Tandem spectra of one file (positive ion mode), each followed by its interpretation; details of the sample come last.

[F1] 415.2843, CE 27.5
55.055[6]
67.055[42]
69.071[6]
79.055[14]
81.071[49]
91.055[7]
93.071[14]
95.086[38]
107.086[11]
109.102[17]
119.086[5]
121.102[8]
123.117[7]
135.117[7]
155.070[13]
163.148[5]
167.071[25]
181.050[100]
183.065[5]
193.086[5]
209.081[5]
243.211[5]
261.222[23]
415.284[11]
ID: C26H39O4+; most likely C26H38O4 as [M+H]+. No structure assigned. Class: Organooxygen compounds. Estimated probability 0.85.
Fragment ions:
  415.284: C26H39O4+ (precursor)
  261.222: C18H29O+
  243.211: C18H27+
  209.081: C11H13O4+
  193.086: C11H13O3+
  183.065: C9H11O4+
  181.050: C9H9O4+
  167.071: C9H11O3+
  163.148: C12H19+
  155.070: C8H11O3+
  135.117: C10H15+
  123.117: C9H15+
  121.102: C9H13+
  119.086: C9H11+
  109.102: C8H13+
  107.086: C8H11+
  95.086: C7H11+
  93.071: C7H9+
  91.055: C7H7+
  81.071: C6H9+
  79.055: C6H7+
  69.071: C5H9+
  67.055: C5H7+
  55.055: C4H7+

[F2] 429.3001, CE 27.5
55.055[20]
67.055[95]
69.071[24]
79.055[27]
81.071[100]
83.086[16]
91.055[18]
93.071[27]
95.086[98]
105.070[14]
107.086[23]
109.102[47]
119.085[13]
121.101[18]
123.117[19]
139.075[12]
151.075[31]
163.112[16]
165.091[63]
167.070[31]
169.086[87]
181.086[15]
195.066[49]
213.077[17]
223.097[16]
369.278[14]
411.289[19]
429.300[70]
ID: C27H41O4+; most likely C27H40O4 as [M+H]+. No structure assigned. Estimated probability 0.87.
Fragment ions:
  429.300: C27H41O4+ (precursor)
  411.289: C27H39O3+
  223.097: C12H15O4+
  195.066: C10H11O4+
  181.086: C10H13O3+
  169.086: C9H13O3+
  167.070: C9H11O3+
  165.091: C10H13O2+
  163.112: C11H15O+
  151.075: C9H11O2+
  139.075: C8H11O2+
  123.117: C9H15+
  121.101: C9H13+
  119.085: C9H11+
  109.102: C8H13+
  107.086: C8H11+
  105.070: C8H9+
  95.086: C7H11+
  93.071: C7H9+
  91.055: C7H7+
  83.086: C6H11+
  81.071: C6H9+
  79.055: C6H7+
  69.071: C5H9+
  67.055: C5H7+
  55.055: C4H7+

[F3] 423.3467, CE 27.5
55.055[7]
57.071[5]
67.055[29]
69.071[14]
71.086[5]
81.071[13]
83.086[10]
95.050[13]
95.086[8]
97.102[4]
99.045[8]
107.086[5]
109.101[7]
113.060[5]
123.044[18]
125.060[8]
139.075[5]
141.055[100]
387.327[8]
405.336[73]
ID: C26H47O4+; most likely C26H46O4 as [M+H]+. No structure assigned. Estimated probability 0.82.
Fragment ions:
  405.336: C26H45O3+
  387.327: C26H43O2+
  141.055: C7H9O3+
  139.075: C8H11O2+
  125.060: C7H9O2+
  123.044: C7H7O2+
  113.060: C6H9O2+
  109.101: C8H13+
  107.086: C8H11+
  99.045: C5H7O2+
  97.102: C7H13+
  95.086: C7H11+
  95.050: C6H7O+
  83.086: C6H11+
  81.071: C6H9+
  71.086: C5H11+
  69.071: C5H9+
  67.055: C5H7+
  57.071: C4H9+
  55.055: C4H7+

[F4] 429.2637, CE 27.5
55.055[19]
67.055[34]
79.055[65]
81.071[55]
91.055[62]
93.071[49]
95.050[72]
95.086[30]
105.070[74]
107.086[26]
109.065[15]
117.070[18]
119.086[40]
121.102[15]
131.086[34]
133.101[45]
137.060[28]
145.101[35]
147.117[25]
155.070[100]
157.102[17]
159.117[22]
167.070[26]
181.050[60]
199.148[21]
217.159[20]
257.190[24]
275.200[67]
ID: C26H37O5+; most likely C26H36O5 as [M+H]+. No structure assigned. Estimated probability 0.71.
Fragment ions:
  275.200: C18H27O2+
  257.190: C18H25O+
  217.159: C15H21O+
  199.148: C15H19+
  181.050: C9H9O4+
  167.070: C9H11O3+
  159.117: C12H15+
  157.102: C12H13+
  155.070: C8H11O3+
  147.117: C11H15+
  145.101: C11H13+
  137.060: C8H9O2+
  133.101: C10H13+
  131.086: C10H11+
  121.102: C9H13+
  119.086: C9H11+
  117.070: C9H9+
  109.065: C7H9O+
  107.086: C8H11+
  105.070: C8H9+
  95.086: C7H11+
  95.050: C6H7O+
  93.071: C7H9+
  91.055: C7H7+
  81.071: C6H9+
  79.055: C6H7+
  67.055: C5H7+
  55.055: C4H7+

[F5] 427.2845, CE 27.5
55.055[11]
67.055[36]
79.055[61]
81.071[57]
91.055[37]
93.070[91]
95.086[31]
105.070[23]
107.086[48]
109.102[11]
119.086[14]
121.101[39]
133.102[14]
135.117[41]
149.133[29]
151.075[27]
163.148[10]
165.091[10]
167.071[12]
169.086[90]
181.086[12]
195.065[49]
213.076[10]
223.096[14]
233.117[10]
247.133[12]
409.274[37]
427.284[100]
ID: C27H39O4+; most likely C27H38O4 as [M+H]+. No structure assigned. Estimated probability 0.82.
Fragment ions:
  427.284: C27H39O4+ (precursor)
  409.274: C27H37O3+
  247.133: C15H19O3+
  233.117: C14H17O3+
  223.096: C12H15O4+
  195.065: C10H11O4+
  181.086: C10H13O3+
  169.086: C9H13O3+
  167.071: C9H11O3+
  165.091: C10H13O2+
  163.148: C12H19+
  151.075: C9H11O2+
  149.133: C11H17+
  135.117: C10H15+
  133.102: C10H13+
  121.101: C9H13+
  119.086: C9H11+
  109.102: C8H13+
  107.086: C8H11+
  105.070: C8H9+
  95.086: C7H11+
  93.070: C7H9+
  91.055: C7H7+
  81.071: C6H9+
  79.055: C6H7+
  67.055: C5H7+
  55.055: C4H7+

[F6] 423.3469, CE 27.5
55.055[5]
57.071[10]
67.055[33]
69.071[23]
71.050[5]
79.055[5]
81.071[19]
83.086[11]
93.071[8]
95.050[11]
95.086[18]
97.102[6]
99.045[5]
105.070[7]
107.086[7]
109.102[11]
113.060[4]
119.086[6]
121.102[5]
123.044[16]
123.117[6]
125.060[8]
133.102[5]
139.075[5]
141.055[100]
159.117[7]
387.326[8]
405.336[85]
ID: C26H47O4+; most likely C26H46O4 as [M+H]+. No structure assigned. Estimated probability 0.82.
Fragment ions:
  405.336: C26H45O3+
  387.326: C26H43O2+
  159.117: C12H15+
  141.055: C7H9O3+
  139.075: C8H11O2+
  133.102: C10H13+
  125.060: C7H9O2+
  123.117: C9H15+
  123.044: C7H7O2+
  121.102: C9H13+
  119.086: C9H11+
  113.060: C6H9O2+
  109.102: C8H13+
  107.086: C8H11+
  105.070: C8H9+
  99.045: C5H7O2+
  97.102: C7H13+
  95.086: C7H11+
  95.050: C6H7O+
  93.071: C7H9+
  83.086: C6H11+
  81.071: C6H9+
  79.055: C6H7+
  71.050: C4H7O+
  69.071: C5H9+
  67.055: C5H7+
  57.071: C4H9+
  55.055: C4H7+

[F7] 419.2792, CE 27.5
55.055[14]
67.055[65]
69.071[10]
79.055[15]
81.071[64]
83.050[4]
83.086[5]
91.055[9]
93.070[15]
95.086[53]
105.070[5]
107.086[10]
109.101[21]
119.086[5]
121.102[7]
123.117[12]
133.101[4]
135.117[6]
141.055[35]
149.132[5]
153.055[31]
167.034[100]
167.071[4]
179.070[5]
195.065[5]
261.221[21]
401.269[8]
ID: C25H39O5+; most likely C25H38O5 as [M+H]+. No structure assigned. Estimated probability 0.83.
Fragment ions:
  401.269: C25H37O4+
  261.221: C18H29O+
  195.065: C10H11O4+
  179.070: C10H11O3+
  167.071: C9H11O3+
  167.034: C8H7O4+
  153.055: C8H9O3+
  149.132: C11H17+
  141.055: C7H9O3+
  135.117: C10H15+
  133.101: C10H13+
  123.117: C9H15+
  121.102: C9H13+
  119.086: C9H11+
  109.101: C8H13+
  107.086: C8H11+
  105.070: C8H9+
  95.086: C7H11+
  93.070: C7H9+
  91.055: C7H7+
  83.086: C6H11+
  83.050: C5H7O+
  81.071: C6H9+
  79.055: C6H7+
  69.071: C5H9+
  67.055: C5H7+
  55.055: C4H7+

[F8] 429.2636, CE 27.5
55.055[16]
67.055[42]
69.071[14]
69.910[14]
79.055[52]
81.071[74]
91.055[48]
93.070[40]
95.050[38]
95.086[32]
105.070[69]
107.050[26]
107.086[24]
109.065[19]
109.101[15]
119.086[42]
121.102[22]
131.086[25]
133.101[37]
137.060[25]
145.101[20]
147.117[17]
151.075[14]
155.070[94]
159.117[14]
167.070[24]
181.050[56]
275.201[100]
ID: C26H37O5+; most likely C26H36O5 as [M+H]+. No structure assigned. Estimated probability 0.71.
Fragment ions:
  275.201: C18H27O2+
  181.050: C9H9O4+
  167.070: C9H11O3+
  159.117: C12H15+
  155.070: C8H11O3+
  151.075: C9H11O2+
  147.117: C11H15+
  145.101: C11H13+
  137.060: C8H9O2+
  133.101: C10H13+
  131.086: C10H11+
  121.102: C9H13+
  119.086: C9H11+
  109.101: C8H13+
  109.065: C7H9O+
  107.086: C8H11+
  107.050: C7H7O+
  105.070: C8H9+
  95.086: C7H11+
  95.050: C6H7O+
  93.070: C7H9+
  91.055: C7H7+
  81.071: C6H9+
  79.055: C6H7+
  69.071: C5H9+
  67.055: C5H7+
  55.055: C4H7+

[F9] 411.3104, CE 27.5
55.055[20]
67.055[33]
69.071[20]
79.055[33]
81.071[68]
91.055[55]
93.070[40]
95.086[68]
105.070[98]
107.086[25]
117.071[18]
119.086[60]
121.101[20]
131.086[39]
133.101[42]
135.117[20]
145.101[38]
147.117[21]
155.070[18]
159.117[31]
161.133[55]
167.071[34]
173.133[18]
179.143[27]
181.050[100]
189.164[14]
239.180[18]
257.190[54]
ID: C24H43O5+; most likely C24H42O5 as [M+H]+. No structure assigned. Estimated probability 0.72.
Fragment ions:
  189.164: C14H21+
  181.050: C9H9O4+
  179.143: C12H19O+
  173.133: C13H17+
  167.071: C9H11O3+
  161.133: C12H17+
  159.117: C12H15+
  155.070: C8H11O3+
  147.117: C11H15+
  145.101: C11H13+
  135.117: C10H15+
  133.101: C10H13+
  131.086: C10H11+
  121.101: C9H13+
  119.086: C9H11+
  117.071: C9H9+
  107.086: C8H11+
  105.070: C8H9+
  95.086: C7H11+
  93.070: C7H9+
  91.055: C7H7+
  81.071: C6H9+
  79.055: C6H7+
  69.071: C5H9+
  67.055: C5H7+
  55.055: C4H7+

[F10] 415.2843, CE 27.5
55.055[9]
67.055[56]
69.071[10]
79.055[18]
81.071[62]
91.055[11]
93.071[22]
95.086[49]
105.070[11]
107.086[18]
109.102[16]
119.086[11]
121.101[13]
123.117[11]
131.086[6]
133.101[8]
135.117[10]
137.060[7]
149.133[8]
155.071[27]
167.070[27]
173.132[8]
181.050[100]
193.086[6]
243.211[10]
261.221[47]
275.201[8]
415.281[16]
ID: C26H39O4+; most likely C26H38O4 as [M+H]+. No structure assigned. Class: Organooxygen compounds. Estimated probability 0.85.
Fragment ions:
  415.281: C26H39O4+ (precursor)
  275.201: C18H27O2+
  261.221: C18H29O+
  243.211: C18H27+
  193.086: C11H13O3+
  181.050: C9H9O4+
  167.070: C9H11O3+
  155.071: C8H11O3+
  149.133: C11H17+
  137.060: C8H9O2+
  135.117: C10H15+
  133.101: C10H13+
  131.086: C10H11+
  123.117: C9H15+
  121.101: C9H13+
  119.086: C9H11+
  109.102: C8H13+
  107.086: C8H11+
  105.070: C8H9+
  95.086: C7H11+
  93.071: C7H9+
  91.055: C7H7+
  81.071: C6H9+
  79.055: C6H7+
  69.071: C5H9+
  67.055: C5H7+
  55.055: C4H7+

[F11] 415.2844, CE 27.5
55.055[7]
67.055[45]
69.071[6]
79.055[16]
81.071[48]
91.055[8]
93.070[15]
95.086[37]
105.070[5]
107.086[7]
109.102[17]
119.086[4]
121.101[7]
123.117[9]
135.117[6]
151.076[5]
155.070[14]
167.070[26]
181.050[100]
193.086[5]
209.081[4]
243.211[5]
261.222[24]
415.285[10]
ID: C26H39O4+; most likely C26H38O4 as [M+H]+. No structure assigned. Class: Organooxygen compounds. Estimated probability 0.85.
Fragment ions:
  415.285: C26H39O4+ (precursor)
  261.222: C18H29O+
  243.211: C18H27+
  209.081: C11H13O4+
  193.086: C11H13O3+
  181.050: C9H9O4+
  167.070: C9H11O3+
  155.070: C8H11O3+
  151.076: C9H11O2+
  135.117: C10H15+
  123.117: C9H15+
  121.101: C9H13+
  119.086: C9H11+
  109.102: C8H13+
  107.086: C8H11+
  105.070: C8H9+
  95.086: C7H11+
  93.070: C7H9+
  91.055: C7H7+
  81.071: C6H9+
  79.055: C6H7+
  69.071: C5H9+
  67.055: C5H7+
  55.055: C4H7+

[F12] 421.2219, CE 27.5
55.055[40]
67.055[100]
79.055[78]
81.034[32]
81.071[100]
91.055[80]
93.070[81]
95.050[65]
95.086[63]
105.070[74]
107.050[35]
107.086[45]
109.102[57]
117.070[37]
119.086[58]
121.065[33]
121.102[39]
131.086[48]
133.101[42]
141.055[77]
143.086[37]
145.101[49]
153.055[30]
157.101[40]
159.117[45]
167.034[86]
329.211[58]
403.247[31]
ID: By mass alone: 159.117 C12H15+, 157.101 C12H13+, 153.055 C8H9O3+, 145.101 C11H13+, 143.086 C11H11+, 141.055 C7H9O3+, 133.101 C10H13+, 131.086 C10H11+, 121.102 C9H13+, 121.065 C8H9O+, 119.086 C9H11+, 117.070 C9H9+, 109.102 C8H13+, 107.086 C8H11+, 107.050 C7H7O+, 105.070 C8H9+, 95.086 C7H11+, 95.050 C6H7O+, 93.070 C7H9+, 91.055 C7H7+. Formula: undetermined. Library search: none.

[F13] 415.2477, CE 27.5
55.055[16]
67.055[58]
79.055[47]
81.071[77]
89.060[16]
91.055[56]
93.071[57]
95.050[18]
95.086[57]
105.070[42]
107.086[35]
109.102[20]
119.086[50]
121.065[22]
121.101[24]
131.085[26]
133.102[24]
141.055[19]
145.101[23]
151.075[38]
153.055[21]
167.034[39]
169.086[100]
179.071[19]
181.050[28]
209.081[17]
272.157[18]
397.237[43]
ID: C25H35O5+; most likely C25H34O5 as [M+H]+. No structure assigned. Estimated probability 0.84.
Fragment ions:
  397.237: C25H33O4+
  209.081: C11H13O4+
  181.050: C9H9O4+
  179.071: C10H11O3+
  169.086: C9H13O3+
  167.034: C8H7O4+
  153.055: C8H9O3+
  151.075: C9H11O2+
  145.101: C11H13+
  141.055: C7H9O3+
  133.102: C10H13+
  131.085: C10H11+
  121.101: C9H13+
  121.065: C8H9O+
  119.086: C9H11+
  109.102: C8H13+
  107.086: C8H11+
  105.070: C8H9+
  95.086: C7H11+
  95.050: C6H7O+
  93.071: C7H9+
  91.055: C7H7+
  81.071: C6H9+
  79.055: C6H7+
  67.055: C5H7+
  55.055: C4H7+
Candidates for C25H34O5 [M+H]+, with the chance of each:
  CCC=CCC=CC=CC(O)CC=CCCCCC(=O)c1c(O)cc(OC)cc1O: 42%
  none of these: 58%

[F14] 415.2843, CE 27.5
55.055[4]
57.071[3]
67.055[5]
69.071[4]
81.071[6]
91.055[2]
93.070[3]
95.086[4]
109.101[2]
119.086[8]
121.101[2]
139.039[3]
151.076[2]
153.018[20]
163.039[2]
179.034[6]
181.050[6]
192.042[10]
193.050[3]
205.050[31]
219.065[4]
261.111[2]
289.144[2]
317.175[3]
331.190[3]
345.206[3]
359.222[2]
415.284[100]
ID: C26H39O4+; most likely C26H38O4 as [M+H]+. No structure assigned. Estimated probability 0.76.
Fragment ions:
  415.284: C26H39O4+ (precursor)
  359.222: C22H31O4+
  345.206: C21H29O4+
  317.175: C19H25O4+
  289.144: C17H21O4+
  219.065: C12H11O4+
  205.050: C11H9O4+
  193.050: C10H9O4+
  192.042: C10H8O4+•
  181.050: C9H9O4+
  179.034: C9H7O4+
  163.039: C9H7O3+
  153.018: C7H5O4+
  151.076: C9H11O2+
  139.039: C7H7O3+
  121.101: C9H13+
  119.086: C9H11+
  109.101: C8H13+
  95.086: C7H11+
  93.070: C7H9+
  91.055: C7H7+
  81.071: C6H9+
  69.071: C5H9+
  67.055: C5H7+
  57.071: C4H9+
  55.055: C4H7+
Candidates, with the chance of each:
  CCCCC=CCCCCCCCCCCCc1cc(=O)c2c(O)cc(O)cc2o1 as [M+H]+ (in silico): 17%
  2-[(Z)-heptadec-13-enyl]-2,5,7-trihydroxy-3H-chromen-4-one, CCCC=CCCCCCCCCCCCCC1(O)CC(=O)c2c(O)cc(O)cc2O1 as [M+H-H2O]+: 6%
  none of these: 77%

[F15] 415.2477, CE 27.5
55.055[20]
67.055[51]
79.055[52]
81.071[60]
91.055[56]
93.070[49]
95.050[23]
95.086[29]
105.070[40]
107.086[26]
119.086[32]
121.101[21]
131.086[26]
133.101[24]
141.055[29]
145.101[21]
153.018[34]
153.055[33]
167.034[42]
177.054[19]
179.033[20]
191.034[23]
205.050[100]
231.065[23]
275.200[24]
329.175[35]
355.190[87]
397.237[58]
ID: Best ion formula, uncertain: C25H35O5+. Estimated probability 0.84.
Fragment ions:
  397.237: C25H33O4+
  355.190: C22H27O4+
  329.175: C20H25O4+
  275.200: C18H27O2+
  231.065: C13H11O4+
  205.050: C11H9O4+
  191.034: C10H7O4+
  179.033: C9H7O4+
  177.054: C10H9O3+
  167.034: C8H7O4+
  153.055: C8H9O3+
  153.018: C7H5O4+
  145.101: C11H13+
  141.055: C7H9O3+
  133.101: C10H13+
  131.086: C10H11+
  121.101: C9H13+
  119.086: C9H11+
  107.086: C8H11+
  105.070: C8H9+
  95.086: C7H11+
  95.050: C6H7O+
  93.070: C7H9+
  91.055: C7H7+
  81.071: C6H9+
  79.055: C6H7+
  67.055: C5H7+
  55.055: C4H7+

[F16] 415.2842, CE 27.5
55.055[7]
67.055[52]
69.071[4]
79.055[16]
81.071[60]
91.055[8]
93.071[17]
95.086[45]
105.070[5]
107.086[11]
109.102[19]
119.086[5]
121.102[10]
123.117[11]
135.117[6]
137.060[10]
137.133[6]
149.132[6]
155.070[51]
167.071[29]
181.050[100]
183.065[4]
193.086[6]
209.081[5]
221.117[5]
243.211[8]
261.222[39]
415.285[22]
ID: C26H39O4+; most likely C26H38O4 as [M+H]+. No structure assigned. Class: Organooxygen compounds. Estimated probability 0.85.
Fragment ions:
  415.285: C26H39O4+ (precursor)
  261.222: C18H29O+
  243.211: C18H27+
  221.117: C13H17O3+
  209.081: C11H13O4+
  193.086: C11H13O3+
  183.065: C9H11O4+
  181.050: C9H9O4+
  167.071: C9H11O3+
  155.070: C8H11O3+
  149.132: C11H17+
  137.133: C10H17+
  137.060: C8H9O2+
  135.117: C10H15+
  123.117: C9H15+
  121.102: C9H13+
  119.086: C9H11+
  109.102: C8H13+
  107.086: C8H11+
  105.070: C8H9+
  95.086: C7H11+
  93.071: C7H9+
  91.055: C7H7+
  81.071: C6H9+
  79.055: C6H7+
  69.071: C5H9+
  67.055: C5H7+
  55.055: C4H7+

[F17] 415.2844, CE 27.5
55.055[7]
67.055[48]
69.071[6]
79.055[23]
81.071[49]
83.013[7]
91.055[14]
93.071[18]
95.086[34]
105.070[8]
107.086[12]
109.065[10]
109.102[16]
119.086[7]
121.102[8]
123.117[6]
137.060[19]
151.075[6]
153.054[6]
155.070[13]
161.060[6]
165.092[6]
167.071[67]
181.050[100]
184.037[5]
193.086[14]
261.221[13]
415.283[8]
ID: C26H39O4+; most likely C26H38O4 as [M+H]+. No structure assigned. Class: Organooxygen compounds. Estimated probability 0.85.
Fragment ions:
  415.283: C26H39O4+ (precursor)
  261.221: C18H29O+
  193.086: C11H13O3+
  181.050: C9H9O4+
  167.071: C9H11O3+
  165.092: C10H13O2+
  161.060: C10H9O2+
  155.070: C8H11O3+
  153.054: C8H9O3+
  151.075: C9H11O2+
  137.060: C8H9O2+
  123.117: C9H15+
  121.102: C9H13+
  119.086: C9H11+
  109.102: C8H13+
  109.065: C7H9O+
  107.086: C8H11+
  105.070: C8H9+
  95.086: C7H11+
  93.071: C7H9+
  91.055: C7H7+
  83.013: C4H3O2+
  81.071: C6H9+
  79.055: C6H7+
  69.071: C5H9+
  67.055: C5H7+
  55.055: C4H7+

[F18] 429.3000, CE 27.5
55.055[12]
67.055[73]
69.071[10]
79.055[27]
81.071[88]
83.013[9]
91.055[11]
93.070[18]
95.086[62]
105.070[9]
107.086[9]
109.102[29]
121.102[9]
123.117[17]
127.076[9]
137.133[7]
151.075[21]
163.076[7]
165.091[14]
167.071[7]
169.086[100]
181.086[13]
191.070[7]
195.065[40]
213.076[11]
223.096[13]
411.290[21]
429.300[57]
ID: C27H41O4+; most likely C27H40O4 as [M+H]+. No structure assigned. Estimated probability 0.88.
Fragment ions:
  429.300: C27H41O4+ (precursor)
  411.290: C27H39O3+
  223.096: C12H15O4+
  195.065: C10H11O4+
  191.070: C11H11O3+
  181.086: C10H13O3+
  169.086: C9H13O3+
  167.071: C9H11O3+
  165.091: C10H13O2+
  163.076: C10H11O2+
  151.075: C9H11O2+
  137.133: C10H17+
  127.076: C7H11O2+
  123.117: C9H15+
  121.102: C9H13+
  109.102: C8H13+
  107.086: C8H11+
  105.070: C8H9+
  95.086: C7H11+
  93.070: C7H9+
  91.055: C7H7+
  83.013: C4H3O2+
  81.071: C6H9+
  79.055: C6H7+
  69.071: C5H9+
  67.055: C5H7+
  55.055: C4H7+

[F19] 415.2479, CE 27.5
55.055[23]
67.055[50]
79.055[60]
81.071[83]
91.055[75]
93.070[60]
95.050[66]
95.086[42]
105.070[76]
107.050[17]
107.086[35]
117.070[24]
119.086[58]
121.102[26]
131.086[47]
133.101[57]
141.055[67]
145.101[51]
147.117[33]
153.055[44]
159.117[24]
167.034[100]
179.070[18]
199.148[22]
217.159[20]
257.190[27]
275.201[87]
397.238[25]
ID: C25H35O5+; most likely C25H34O5 as [M+H]+. No structure assigned. Class: Organooxygen compounds. Estimated probability 0.82.
Fragment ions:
  397.238: C25H33O4+
  275.201: C18H27O2+
  257.190: C18H25O+
  217.159: C15H21O+
  199.148: C15H19+
  179.070: C10H11O3+
  167.034: C8H7O4+
  159.117: C12H15+
  153.055: C8H9O3+
  147.117: C11H15+
  145.101: C11H13+
  141.055: C7H9O3+
  133.101: C10H13+
  131.086: C10H11+
  121.102: C9H13+
  119.086: C9H11+
  117.070: C9H9+
  107.086: C8H11+
  107.050: C7H7O+
  105.070: C8H9+
  95.086: C7H11+
  95.050: C6H7O+
  93.070: C7H9+
  91.055: C7H7+
  81.071: C6H9+
  79.055: C6H7+
  67.055: C5H7+
  55.055: C4H7+

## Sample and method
Species named by the depositors: Syzygium hancei
Instrument: Q Exactive
Title: Reference metabolome of Syzygium hancei, several tissues, redundant spectra removed
